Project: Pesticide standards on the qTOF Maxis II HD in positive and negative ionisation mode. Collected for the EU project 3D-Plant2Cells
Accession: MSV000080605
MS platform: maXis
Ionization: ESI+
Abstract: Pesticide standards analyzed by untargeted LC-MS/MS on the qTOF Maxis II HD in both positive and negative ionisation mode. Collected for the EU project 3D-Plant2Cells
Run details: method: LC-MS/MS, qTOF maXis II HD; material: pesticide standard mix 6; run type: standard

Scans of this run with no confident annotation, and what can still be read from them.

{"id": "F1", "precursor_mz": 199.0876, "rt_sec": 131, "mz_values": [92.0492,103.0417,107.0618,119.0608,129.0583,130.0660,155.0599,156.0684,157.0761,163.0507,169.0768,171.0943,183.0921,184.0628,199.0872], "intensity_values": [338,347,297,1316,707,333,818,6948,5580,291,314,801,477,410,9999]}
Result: [M+H]+ of C12H10N2O, probably 2-(5-methylfuran-2-yl)-1H-benzimidazole, Cc1ccc(-c2nc3ccccc3[nH]2)o1. Confidence 0.71.
Peak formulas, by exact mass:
199.0872: precursor
169.0768: C11H9N2+ loss of CH2O
157.0761: C10H9N2+ loss of C2H2O
156.0684: C10H8N2+•
155.0599: C10H7N2+ loss of C2H4O
130.0660: C9H8N+ loss of C3H3NO
129.0583: C9H7N+•
119.0608: C7H7N2+ (piece *c1nc2ccccc2[nH]1)
92.0492: C6H6N+ loss of C6H5NO
Candidates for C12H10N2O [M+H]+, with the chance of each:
2-(5-methylfuran-2-yl)-1H-benzimidazole, Cc1ccc(-c2nc3ccccc3[nH]2)o1, p=0.71
something else, p=0.29

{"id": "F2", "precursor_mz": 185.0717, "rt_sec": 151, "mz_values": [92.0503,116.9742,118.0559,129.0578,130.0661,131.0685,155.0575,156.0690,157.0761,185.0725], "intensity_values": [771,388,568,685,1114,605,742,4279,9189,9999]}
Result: [M+H]+ of C11H8N2O; best candidate, uncertain: Fuberidazole, c1coc(-c2nc3ccccc3[nH]2)c1. Confidence 0.61.
Peak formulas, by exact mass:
185.0725: precursor
157.0761: C10H9N2+ loss of CO
156.0690: C10H8N2+•
130.0661: C9H8N+ loss of C2HNO
92.0503: C6H6N+ loss of C5H3NO
Candidates, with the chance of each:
Fuberidazole, c1coc(-c2nc3ccccc3[nH]2)c1 as [M+H]+, p=0.61
1H-pyrrolo[1,2-a]benzimidazole-3-carbaldehyde, O=CC1=CCn2c1nc1ccccc12 as [M+H]+, p=0.07
3-(furan-3-yl)-1H-benzimidazol-3-ium, c1ccc2c(c1)[nH]c[n+]2-c1ccoc1 as [M+H]+, p=0.05
[1,4]oxazepino[4,5-a]benzimidazole, C1=Cc2nc3ccccc3n2C=CO1 as [M+H]+, p=0.04
something else, p=0.23

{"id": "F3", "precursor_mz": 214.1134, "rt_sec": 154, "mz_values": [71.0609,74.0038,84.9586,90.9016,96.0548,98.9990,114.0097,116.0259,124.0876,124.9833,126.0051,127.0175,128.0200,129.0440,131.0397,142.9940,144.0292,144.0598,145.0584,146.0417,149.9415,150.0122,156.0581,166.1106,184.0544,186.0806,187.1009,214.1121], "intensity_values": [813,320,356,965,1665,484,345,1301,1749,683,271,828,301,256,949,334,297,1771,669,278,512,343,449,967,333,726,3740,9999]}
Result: Simetryn, CCNc1nc(NCC)nc(SC)n1; C8H15N5S, [M+H]+. No standard was run. This scan alone may not settle the call. Confidence 0.93.
Peak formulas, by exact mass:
214.1121: precursor
187.1009: C7H15N4S+ loss of HCN
186.0806: C6H12N5S+ loss of C2H4
144.0598: C5H10N3S+ loss of C3H6N2
124.0876: C6H10N3+ loss of C2H6N2S
71.0609: C3H7N2+ loss of C5H9N3S
Candidates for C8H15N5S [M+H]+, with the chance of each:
Simetryn, CCNc1nc(NCC)nc(SC)n1, p=0.93
something else, p=0.07

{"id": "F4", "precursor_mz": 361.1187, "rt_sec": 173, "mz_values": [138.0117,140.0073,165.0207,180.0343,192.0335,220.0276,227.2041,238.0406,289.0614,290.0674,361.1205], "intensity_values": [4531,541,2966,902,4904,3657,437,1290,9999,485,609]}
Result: C16H18ClN6O2+; most likely C16H17ClN6O2 as [M+H]+. No structure assigned. Class: Azoles. Confidence 0.76.
Peak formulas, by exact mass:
361.1205: precursor
289.0614: C12H10ClN6O+ loss of C4H8O
220.0276: C10H7ClN3O+ loss of C6H11N3O
192.0335: C9H7ClN3+ loss of C7H11N3O2
138.0117: C7H5ClN+
Candidates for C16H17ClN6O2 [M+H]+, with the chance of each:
CCC1COC(Cn2cncn2)(c2ccc(-n3cncn3)cc2Cl)O1, p=0.44
something else, p=0.56

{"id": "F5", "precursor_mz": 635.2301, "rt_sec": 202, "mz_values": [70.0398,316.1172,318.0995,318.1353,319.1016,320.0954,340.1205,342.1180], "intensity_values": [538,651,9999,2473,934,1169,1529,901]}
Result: By mass alone: 70.0398 C2H4N3+. Ranked ion formulas (unconfirmed): C24H40N2NaO16+ (95% of fragment height). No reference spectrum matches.

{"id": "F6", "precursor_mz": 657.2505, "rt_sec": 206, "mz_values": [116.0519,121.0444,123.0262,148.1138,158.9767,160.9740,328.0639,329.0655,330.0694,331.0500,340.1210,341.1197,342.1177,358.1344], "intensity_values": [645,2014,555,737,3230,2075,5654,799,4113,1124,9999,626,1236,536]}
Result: [2M+Na]+ of C17H20ClN3O; best candidate, uncertain: Triticonazole, CC1(C)CCC(=Cc2ccc(Cl)cc2)C1(O)Cn1cncn1. This ion alone may not settle the call. Confidence 0.66.
Peak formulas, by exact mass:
342.1177: C24H19Cl+•
341.1197: C17H23Cl2N2O+
330.0694: C21H13ClNO+
158.9767: C7H5Cl2+

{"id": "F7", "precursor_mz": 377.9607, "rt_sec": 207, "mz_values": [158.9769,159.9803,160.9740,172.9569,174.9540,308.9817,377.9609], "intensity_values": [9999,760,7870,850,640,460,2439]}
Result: Reads as inorganic or metal-containing ion. Confidence 0.80.

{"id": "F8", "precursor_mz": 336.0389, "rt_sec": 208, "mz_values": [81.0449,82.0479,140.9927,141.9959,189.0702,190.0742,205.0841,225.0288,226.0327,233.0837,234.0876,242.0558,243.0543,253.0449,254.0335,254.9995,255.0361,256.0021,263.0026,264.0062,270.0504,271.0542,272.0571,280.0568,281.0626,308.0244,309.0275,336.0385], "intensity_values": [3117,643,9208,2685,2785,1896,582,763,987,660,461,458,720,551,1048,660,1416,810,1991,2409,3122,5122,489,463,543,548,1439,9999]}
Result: Neutral losses: HCN to 309.0275. By mass alone: 81.0449 C4H5N2+. No confident formula. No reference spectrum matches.

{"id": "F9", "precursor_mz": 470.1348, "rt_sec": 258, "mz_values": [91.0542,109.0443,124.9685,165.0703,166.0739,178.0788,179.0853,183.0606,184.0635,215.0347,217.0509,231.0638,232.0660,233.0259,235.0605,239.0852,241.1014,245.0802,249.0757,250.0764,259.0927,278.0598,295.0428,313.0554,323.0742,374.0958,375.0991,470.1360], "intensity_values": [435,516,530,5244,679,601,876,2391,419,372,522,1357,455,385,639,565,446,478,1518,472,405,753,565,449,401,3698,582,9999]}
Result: By mass alone: 91.0542 C7H7+. No confident formula. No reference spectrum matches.

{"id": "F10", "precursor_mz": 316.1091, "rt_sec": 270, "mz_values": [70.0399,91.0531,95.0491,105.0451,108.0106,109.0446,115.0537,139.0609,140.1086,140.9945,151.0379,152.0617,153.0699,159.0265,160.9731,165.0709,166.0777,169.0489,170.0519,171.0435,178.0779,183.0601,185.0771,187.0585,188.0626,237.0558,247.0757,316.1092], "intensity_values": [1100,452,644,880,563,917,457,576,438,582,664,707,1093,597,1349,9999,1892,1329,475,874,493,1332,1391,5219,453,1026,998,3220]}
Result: By mass alone: 165.0709 C13H9+, 105.0451 C6H5N2+, 70.0399 C2H4N3+. No confident formula. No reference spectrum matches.

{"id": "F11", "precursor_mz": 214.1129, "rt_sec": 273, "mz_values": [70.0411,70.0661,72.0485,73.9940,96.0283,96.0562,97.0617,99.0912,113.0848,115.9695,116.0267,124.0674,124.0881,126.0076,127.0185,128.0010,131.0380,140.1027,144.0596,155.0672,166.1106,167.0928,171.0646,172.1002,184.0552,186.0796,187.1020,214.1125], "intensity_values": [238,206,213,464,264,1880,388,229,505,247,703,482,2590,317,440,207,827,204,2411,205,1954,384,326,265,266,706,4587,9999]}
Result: [M+H]+ of C8H15N5S; best candidate, uncertain: Simetryn, CCNc1nc(NCC)nc(SC)n1. This spectrum alone may not be enough to confirm it. Confidence 0.58.
Peak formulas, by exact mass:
214.1125: precursor
187.1020: C7H15N4S+ loss of HCN
144.0596: C5H10N3S+ loss of C3H6N2
124.0881: C6H10N3+ loss of C2H6N2S
99.0912: C5H11N2+ loss of C3H5N3S
96.0562: C4H6N3+ loss of C4H10N2S
70.0661: C4H8N+ loss of C4H8N4S
Candidates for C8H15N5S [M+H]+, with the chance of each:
Simetryn, CCNc1nc(NCC)nc(SC)n1, p=0.58
something else, p=0.42

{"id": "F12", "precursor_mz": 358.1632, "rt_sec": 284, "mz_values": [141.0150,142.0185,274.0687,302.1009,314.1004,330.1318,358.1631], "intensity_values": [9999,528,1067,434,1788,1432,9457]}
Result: Neutral losses: C2H4 to 330.1318. Ranked ion formulas (unconfirmed): C16H28N3O2S2+ (80% of fragment height). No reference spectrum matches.

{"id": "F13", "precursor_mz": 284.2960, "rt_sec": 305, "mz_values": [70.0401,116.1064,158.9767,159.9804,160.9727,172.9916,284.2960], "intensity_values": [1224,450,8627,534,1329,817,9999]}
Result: Tentative composition C18H38NO+.

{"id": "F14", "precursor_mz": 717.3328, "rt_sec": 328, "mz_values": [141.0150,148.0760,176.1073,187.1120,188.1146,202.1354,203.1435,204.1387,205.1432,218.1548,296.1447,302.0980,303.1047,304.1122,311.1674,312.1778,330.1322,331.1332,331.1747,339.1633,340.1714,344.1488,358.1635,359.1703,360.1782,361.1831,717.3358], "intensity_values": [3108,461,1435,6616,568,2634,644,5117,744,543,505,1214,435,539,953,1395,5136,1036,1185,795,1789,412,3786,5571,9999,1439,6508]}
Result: The ion at 359.1703 would be the monomer if this is a proton-bound dimer. Ranked ion formulas (unconfirmed): C29H53N2O18+ (98% of fragment height). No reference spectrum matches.

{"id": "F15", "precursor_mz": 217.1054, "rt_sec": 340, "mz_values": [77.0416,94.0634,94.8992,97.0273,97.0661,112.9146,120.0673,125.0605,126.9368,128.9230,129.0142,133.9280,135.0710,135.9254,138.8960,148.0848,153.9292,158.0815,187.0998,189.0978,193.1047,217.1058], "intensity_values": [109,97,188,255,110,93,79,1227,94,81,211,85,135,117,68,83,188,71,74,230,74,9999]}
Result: By mass alone: 158.0815 C7H12NO3+. No confident formula. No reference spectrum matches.

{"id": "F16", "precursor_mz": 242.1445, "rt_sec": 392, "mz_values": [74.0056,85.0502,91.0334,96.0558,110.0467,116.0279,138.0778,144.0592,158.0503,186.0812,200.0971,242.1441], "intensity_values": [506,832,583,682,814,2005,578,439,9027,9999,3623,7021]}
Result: [M+H]+ of C10H19N5S; best candidate, uncertain: Terbutryn, CCNc1nc(NC(C)(C)C)nc(SC)n1. Class: Triazines. Confidence 0.69.
Peak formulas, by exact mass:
242.1441: precursor
200.0971: C7H14N5S+ loss of C3H6
186.0812: C6H12N5S+ loss of C4H8
144.0592: C5H10N3S+ loss of C5H10N2
138.0778: C5H8N5+ loss of C5H12S
116.0279: C3H6N3S+ loss of C7H14N2
96.0558: C4H6N3+ loss of C6H14N2S
91.0334: C2H7N2S+ loss of C8H13N3
74.0056: C2H4NS+ loss of C8H16N4
Candidates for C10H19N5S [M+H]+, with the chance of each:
Terbutryn, CCNc1nc(NC(C)(C)C)nc(SC)n1, p=0.69
Prometryn, CSc1nc(NC(C)C)nc(NC(C)C)n1, p=0.19
something else, p=0.12

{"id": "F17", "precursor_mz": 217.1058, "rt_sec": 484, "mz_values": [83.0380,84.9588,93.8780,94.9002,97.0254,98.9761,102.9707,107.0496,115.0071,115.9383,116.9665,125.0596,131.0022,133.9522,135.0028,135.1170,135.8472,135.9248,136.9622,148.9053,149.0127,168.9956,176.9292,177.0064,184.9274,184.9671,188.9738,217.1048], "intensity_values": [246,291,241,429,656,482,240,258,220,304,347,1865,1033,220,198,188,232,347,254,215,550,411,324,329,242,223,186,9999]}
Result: No confident formula. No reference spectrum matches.
